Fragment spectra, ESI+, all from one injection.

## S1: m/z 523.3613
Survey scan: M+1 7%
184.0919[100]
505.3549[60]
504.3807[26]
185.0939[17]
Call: Tentative composition C26H53NO7P+. The selected precursor is its M+1 isotope peak. RT = 2601 s Collision energy 35.

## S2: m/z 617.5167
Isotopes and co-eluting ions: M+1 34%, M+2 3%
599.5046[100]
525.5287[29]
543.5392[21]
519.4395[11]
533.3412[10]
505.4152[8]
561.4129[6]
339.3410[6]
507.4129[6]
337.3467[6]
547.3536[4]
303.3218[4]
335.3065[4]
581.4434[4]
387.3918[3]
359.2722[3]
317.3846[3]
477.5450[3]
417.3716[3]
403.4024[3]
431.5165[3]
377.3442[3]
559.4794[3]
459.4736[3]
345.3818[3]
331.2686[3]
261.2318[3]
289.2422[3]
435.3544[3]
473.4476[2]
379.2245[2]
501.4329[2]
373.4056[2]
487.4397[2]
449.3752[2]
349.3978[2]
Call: Tentative composition C39H69O5+. RT = 2672 s Collision energy 35.
Fragment ions: 337.3467: C23H45O+; 519.4395: C33H59O4+; 599.5046: C39H67O4+

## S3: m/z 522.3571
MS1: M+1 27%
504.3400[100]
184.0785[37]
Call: Tentative composition C26H53NO7P+. RT = 2704 s Collision energy 35.
Fragment ions: 504.3400: C26H51NO6P+

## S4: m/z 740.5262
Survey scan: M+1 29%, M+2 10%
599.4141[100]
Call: Tentative composition C41H75NO8P+. A better scan would help confirm this. Much of the strong signal is not assigned to this ion. RT = 2789 s Collision energy 35.

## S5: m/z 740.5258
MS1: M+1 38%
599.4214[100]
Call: Tentative composition C41H75NO8P+. A better scan would help confirm this. Much of the strong signal is not assigned to this ion. RT = 2791 s Collision energy 35.

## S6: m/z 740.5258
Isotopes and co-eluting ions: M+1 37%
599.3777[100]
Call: Tentative composition C39H76NNaO8P+. This ion alone may not settle the call. Much of the strong signal is not assigned to this ion. RT = 2798 s Collision energy 35.

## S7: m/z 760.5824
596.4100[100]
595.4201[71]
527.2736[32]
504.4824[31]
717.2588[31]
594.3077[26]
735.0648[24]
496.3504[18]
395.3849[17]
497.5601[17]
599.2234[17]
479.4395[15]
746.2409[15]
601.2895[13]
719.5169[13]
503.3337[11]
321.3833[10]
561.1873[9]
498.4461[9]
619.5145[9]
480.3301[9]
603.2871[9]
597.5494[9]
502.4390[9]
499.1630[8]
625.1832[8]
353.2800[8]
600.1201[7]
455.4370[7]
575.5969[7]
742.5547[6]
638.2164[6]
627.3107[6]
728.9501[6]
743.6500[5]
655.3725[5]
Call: Tentative composition C42H83NO8P+. Much of the strong signal is not assigned to this ion. RT = 2917 s Collision energy 35.

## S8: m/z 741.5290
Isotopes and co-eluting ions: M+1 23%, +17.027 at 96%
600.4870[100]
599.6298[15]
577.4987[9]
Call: Tentative composition C41H75NO8P+. The selected precursor is its M+1 isotope peak. RT = 2921 s Collision energy 35.

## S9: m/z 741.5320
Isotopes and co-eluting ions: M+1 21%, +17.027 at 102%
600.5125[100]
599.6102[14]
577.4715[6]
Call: A weak lead: PE 36:4, C41H74NO8P, [M+H]+. The selected precursor is its M+1 isotope peak. RT = 2922 s Collision energy 35.

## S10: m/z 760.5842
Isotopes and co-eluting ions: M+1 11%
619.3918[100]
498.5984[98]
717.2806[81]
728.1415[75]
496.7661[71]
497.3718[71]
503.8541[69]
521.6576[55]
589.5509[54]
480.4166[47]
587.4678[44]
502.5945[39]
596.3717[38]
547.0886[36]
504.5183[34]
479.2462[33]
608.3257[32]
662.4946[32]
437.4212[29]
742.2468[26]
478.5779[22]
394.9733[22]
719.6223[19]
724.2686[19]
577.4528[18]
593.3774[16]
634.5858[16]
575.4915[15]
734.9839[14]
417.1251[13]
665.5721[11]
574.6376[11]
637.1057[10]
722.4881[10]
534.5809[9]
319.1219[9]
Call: Tentative composition C42H83NO8P+. Much of the strong signal is not assigned to this ion. RT = 2931 s Collision energy 35.

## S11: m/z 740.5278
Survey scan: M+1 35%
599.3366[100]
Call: Tentative composition C41H75NO8P+. A better scan would help confirm this. Much of the strong signal is not assigned to this ion. RT = 2942 s Collision energy 35.

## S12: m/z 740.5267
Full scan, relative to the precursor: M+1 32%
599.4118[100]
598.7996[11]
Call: Tentative composition C41H75NO8P+. A better scan would help confirm this. RT = 2944 s Collision energy 35.
Fragment ions: 599.4118: C33H60O7P+

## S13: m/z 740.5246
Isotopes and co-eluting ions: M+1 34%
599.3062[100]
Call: Tentative composition C41H75NO8P+. A better scan would help confirm this. Much of the strong signal is not assigned to this ion. RT = 2946 s Collision energy 35.

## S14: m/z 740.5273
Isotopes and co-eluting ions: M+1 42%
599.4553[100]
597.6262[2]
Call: Tentative composition C41H75NO8P+. A better scan would help confirm this. RT = 2948 s Collision energy 35.

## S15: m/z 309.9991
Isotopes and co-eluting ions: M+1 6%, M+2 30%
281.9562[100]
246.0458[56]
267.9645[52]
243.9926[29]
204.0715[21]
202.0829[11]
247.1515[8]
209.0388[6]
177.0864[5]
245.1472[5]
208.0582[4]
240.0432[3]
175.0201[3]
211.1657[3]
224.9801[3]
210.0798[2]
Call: Reads as inorganic or metal-containing ion. A better scan would help confirm this. RT = 3304 s Collision energy 35.

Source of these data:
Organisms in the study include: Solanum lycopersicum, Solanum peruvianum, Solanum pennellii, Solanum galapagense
Mass spectrometer: LTQ-FT (Thermo Fisher Scientific)
Run details: organism: Solanum galapagense; tissue: fruit; cultivar: LA1408
Dataset: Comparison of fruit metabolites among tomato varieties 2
